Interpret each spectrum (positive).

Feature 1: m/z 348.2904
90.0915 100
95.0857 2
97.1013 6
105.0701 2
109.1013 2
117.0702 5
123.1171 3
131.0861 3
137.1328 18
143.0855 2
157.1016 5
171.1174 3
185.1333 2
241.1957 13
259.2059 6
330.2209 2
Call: Ion formula probably C22H38NO2+. (p = 0.84). Retention 531 s.
Annotated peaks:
  90.0915 = C4H12NO+
  97.1013 = C7H13+
  117.0702 = C9H9+
  137.1328 = C10H17+
  157.1016 = C12H13+ loss of C10H25NO2
  259.2059 = C18H27O+ loss of C4H11NO

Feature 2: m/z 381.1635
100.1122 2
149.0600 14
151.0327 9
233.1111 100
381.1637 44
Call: C22H25N2O2S+; most likely C22H24N2O2S as [M+H]+. No structure assigned. (p = 0.86). Retention 533 s.
Annotated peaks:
  149.0600 = C9H9O2+
  151.0327 = C7H7N2S+
  233.1111 = C13H17N2S+ loss of C9H8O2
  381.1637 = C22H25N2O2S+ (precursor)

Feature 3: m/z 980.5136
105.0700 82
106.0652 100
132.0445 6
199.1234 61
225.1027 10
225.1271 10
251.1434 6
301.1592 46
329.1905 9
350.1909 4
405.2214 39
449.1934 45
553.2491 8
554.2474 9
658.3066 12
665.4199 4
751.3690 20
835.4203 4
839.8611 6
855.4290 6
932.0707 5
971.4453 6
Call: Fragments with one fitting formula: 106.0652 C7H8N+, 105.0700 C8H9+. Retention 543 s.

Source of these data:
Sample origin: Homo sapiens
Acquired on: LTQ Orbitrap Velos
Run details: strain: HEK293T; treatment: viral protein NSP5 C145A mutant plasmid; material: cells; time: 48 h
Project: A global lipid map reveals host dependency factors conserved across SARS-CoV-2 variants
